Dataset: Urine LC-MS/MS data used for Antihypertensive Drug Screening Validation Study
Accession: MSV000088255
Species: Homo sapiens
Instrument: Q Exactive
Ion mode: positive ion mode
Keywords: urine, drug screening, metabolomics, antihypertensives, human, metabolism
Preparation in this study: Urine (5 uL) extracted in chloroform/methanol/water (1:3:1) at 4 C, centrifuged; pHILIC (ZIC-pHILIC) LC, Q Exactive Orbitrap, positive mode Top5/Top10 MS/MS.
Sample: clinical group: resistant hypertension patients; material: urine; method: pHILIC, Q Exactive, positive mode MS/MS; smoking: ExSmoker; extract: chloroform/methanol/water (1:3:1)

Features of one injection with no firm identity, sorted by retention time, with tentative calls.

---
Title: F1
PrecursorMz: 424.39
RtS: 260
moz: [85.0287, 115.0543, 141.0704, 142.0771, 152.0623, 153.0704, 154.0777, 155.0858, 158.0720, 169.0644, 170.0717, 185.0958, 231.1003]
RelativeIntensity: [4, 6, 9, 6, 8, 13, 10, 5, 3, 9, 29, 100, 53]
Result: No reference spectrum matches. No formula scored well. Small ions: 170.0717 C10H8N3+, 155.0858 C12H11+, 141.0704 C11H9+, 115.0543 C9H7+.

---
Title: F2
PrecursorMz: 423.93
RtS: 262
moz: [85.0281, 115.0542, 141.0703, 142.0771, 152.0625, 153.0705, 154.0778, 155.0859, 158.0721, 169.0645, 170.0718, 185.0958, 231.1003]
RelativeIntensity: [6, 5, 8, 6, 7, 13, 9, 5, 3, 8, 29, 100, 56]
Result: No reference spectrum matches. No formula scored well. Small ions: 141.0703 C11H9+, 85.0281 C4H5O2+.

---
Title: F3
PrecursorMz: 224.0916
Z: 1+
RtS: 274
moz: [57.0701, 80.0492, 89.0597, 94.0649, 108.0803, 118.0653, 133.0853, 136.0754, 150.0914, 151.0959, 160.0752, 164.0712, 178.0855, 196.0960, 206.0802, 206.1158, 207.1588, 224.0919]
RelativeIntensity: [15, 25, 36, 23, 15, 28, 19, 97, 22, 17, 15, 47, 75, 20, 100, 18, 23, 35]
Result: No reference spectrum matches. No formula scored well. Small ions: 150.0914 C9H12NO+, 136.0754 C8H10NO+, 118.0653 C8H8N+, 108.0803 C7H10N+, 94.0649 C6H8N+, 89.0597 C4H9O2+, 80.0492 C5H6N+, 57.0701 C4H9+. Possible markers: 136.0754 (tyrosine immonium), 89.0597 (polyethylene glycol unit).

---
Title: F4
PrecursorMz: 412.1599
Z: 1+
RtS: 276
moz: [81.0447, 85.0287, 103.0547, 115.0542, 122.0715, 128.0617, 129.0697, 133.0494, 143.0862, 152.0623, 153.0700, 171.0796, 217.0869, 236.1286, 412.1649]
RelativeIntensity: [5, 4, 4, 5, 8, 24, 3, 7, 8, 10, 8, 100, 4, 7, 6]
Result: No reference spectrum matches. No formula scored well. Small ions: 133.0494 C5H9O4+, 122.0715 C6H8N3+.

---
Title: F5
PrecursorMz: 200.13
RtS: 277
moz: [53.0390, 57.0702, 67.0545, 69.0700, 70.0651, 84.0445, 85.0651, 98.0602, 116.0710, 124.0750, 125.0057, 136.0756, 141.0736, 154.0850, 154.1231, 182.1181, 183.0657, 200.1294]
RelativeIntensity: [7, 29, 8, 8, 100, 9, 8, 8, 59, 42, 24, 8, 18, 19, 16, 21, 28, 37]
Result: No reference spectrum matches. No formula scored well. Small ions: 154.1231 C9H16NO+, 116.0710 C5H10NO2+, 98.0602 C5H8NO+, 85.0651 C5H9O+, 84.0445 C4H6NO+, 70.0651 C4H8N+, 69.0700 C5H9+, 67.0545 C5H7+, 57.0702 C4H9+, 53.0390 C4H5+. Possible markers: 70.0651 (proline immonium).

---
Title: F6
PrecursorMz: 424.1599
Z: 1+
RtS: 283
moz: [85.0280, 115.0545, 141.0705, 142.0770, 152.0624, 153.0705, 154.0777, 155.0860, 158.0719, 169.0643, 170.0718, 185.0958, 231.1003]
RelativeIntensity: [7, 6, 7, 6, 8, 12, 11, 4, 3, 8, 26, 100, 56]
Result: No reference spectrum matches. No formula scored well. Small ions: 115.0545 C9H7+, 85.0280 C4H5O2+.

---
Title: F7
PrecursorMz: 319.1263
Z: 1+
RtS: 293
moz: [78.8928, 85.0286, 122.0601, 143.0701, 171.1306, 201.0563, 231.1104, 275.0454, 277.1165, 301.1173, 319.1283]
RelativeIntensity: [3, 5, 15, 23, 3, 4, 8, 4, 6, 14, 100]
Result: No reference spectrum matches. No formula scored well. Small ions: 143.0701 C7H11O3+, 122.0601 C7H8NO+, 85.0286 C4H5O2+.

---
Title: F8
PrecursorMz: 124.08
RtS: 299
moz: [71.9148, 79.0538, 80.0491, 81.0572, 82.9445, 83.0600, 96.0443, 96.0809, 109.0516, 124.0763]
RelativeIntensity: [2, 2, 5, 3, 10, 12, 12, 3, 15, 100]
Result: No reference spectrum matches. No formula scored well.

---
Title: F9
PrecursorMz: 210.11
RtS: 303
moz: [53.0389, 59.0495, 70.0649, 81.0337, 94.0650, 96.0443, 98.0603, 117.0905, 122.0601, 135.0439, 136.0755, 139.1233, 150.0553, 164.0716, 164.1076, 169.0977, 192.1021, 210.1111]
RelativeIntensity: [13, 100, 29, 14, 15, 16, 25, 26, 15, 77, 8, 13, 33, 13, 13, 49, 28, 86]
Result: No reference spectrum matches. No formula scored well. Small ions: 169.0977 C8H13N2O2+, 136.0755 C8H10NO+, 117.0905 C6H13O2+, 98.0603 C5H8NO+, 70.0649 C4H8N+, 59.0495 C3H7O+, 53.0389 C4H5+. Possible markers: 70.0649 (proline immonium).

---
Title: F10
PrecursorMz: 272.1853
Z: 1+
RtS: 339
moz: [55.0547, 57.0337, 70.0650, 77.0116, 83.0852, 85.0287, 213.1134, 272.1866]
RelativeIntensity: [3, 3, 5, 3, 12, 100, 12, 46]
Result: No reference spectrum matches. No formula scored well. Small ions: 85.0287 C4H5O2+, 83.0852 C6H11+, 70.0650 C4H8N+.

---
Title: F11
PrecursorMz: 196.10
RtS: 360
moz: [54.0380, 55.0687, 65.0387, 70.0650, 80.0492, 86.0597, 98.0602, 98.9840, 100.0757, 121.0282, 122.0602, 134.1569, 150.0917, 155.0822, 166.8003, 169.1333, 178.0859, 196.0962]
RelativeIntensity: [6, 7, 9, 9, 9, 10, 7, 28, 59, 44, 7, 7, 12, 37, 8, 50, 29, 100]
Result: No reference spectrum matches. No formula scored well.

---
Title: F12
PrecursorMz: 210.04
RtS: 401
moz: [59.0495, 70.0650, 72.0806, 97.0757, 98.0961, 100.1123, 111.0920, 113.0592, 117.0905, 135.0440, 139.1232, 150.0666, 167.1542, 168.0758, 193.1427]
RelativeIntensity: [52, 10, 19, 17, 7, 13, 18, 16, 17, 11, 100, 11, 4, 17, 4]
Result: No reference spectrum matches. No formula scored well.

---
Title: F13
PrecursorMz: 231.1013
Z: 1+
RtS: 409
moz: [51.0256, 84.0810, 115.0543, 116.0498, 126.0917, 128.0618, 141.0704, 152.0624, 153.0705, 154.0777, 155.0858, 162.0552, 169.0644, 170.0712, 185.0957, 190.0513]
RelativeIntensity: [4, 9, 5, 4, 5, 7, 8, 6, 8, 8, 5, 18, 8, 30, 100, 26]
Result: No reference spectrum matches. No formula scored well. Small ions: 170.0712 C10H8N3+, 155.0858 C12H11+, 141.0704 C11H9+, 126.0917 C7H12NO+, 84.0810 C5H10N+.

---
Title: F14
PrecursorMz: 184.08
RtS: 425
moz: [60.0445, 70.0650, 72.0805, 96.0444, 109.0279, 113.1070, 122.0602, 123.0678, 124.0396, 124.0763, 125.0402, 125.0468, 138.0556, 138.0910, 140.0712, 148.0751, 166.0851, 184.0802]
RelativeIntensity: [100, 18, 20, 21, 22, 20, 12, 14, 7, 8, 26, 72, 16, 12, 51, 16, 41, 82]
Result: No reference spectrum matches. No formula scored well. Small ions: 138.0910 C8H12NO+, 122.0602 C7H8NO+, 113.1070 C6H13N2+, 96.0444 C5H6NO+, 72.0805 C4H10N+, 70.0650 C4H8N+, 60.0445 C2H6NO+. Possible markers: 70.0650 (proline immonium).

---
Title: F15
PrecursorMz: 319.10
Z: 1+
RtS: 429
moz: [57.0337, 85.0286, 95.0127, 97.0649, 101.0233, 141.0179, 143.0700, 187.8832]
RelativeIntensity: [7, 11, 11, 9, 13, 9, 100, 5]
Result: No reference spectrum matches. No formula scored well. Small ions: 143.0700 C7H11O3+, 101.0233 C4H5O3+, 97.0649 C6H9O+, 95.0127 C5H3O2+, 85.0286 C4H5O2+, 57.0337 C3H5O+.

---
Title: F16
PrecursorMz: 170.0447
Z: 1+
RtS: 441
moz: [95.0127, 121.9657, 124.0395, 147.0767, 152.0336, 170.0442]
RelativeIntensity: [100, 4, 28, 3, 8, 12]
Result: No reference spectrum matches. No formula scored well. Small ions: 124.0395 C6H6NO2+, 95.0127 C5H3O2+.

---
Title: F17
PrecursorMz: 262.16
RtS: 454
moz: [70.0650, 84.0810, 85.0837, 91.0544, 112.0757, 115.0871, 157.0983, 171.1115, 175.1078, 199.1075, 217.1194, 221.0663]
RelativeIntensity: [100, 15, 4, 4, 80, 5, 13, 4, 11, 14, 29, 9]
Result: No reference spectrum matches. No formula scored well. Small ions: 112.0757 C6H10NO+, 84.0810 C5H10N+, 70.0650 C4H8N+. Possible markers: 70.0650 (proline immonium).

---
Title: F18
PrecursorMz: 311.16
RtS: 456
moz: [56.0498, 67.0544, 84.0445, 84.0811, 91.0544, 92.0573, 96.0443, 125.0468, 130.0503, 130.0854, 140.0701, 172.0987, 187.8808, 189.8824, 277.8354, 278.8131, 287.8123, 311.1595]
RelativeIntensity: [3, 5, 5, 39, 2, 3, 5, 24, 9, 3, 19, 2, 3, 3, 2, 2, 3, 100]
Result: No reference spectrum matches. No formula scored well. Small ions: 140.0701 C7H10NO2+, 130.0503 C5H8NO3+, 96.0443 C5H6NO+, 91.0544 C7H7+, 84.0811 C5H10N+, 84.0445 C4H6NO+, 67.0544 C5H7+, 56.0498 C3H6N+. Possible markers: 84.0811 (lysine or pipecolate immonium).

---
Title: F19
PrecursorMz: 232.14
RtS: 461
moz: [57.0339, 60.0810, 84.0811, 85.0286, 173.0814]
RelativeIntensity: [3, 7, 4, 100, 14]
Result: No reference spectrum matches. No formula scored well.

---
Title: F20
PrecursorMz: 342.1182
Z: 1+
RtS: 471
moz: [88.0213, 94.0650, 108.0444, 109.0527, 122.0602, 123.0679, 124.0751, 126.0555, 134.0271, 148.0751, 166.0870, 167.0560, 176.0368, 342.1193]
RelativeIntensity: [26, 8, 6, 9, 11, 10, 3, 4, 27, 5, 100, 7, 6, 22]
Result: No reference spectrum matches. No formula scored well. Small ions: 167.0560 C6H7N4O2+, 122.0602 C7H8NO+, 108.0444 C6H6NO+, 94.0650 C6H8N+.

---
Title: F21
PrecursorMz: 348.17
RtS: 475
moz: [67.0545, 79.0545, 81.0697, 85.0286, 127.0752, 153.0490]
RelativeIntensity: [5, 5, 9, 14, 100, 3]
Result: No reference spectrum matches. No formula scored well. Small ions: 127.0752 C7H11O2+, 85.0286 C4H5O2+, 81.0697 C6H9+, 67.0545 C5H7+.

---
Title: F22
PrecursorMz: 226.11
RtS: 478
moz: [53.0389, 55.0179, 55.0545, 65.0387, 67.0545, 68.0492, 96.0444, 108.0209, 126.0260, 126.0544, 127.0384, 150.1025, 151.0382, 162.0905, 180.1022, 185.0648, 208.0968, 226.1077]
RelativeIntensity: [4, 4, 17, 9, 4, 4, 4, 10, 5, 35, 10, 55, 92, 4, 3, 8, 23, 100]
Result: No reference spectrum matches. No formula scored well. Small ions: 150.1025 C8H12N3+, 65.0387 C5H5+, 55.0545 C4H7+.

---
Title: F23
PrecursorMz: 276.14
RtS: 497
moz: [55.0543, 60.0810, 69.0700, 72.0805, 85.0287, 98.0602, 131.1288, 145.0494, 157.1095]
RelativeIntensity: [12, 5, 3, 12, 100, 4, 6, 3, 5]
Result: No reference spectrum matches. No formula scored well. Small ions: 72.0805 C4H10N+, 55.0543 C4H7+.

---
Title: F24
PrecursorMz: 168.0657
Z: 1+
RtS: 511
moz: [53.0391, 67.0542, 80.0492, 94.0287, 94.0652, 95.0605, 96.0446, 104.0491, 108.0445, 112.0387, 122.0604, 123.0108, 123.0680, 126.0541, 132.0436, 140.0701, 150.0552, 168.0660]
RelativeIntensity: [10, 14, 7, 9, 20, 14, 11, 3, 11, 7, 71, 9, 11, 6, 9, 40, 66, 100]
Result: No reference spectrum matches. No formula scored well. Small ions: 122.0604 C7H8NO+, 108.0445 C6H6NO+, 96.0446 C5H6NO+, 95.0605 C5H7N2+, 94.0652 C6H8N+, 94.0287 C5H4NO+, 80.0492 C5H6N+, 67.0542 C5H7+.

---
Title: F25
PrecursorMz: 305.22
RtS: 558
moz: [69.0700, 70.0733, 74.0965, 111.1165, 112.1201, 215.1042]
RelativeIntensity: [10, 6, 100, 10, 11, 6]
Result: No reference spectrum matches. No formula scored well. Small ions: 111.1165 C8H15+, 74.0965 C4H12N+, 69.0700 C5H9+.
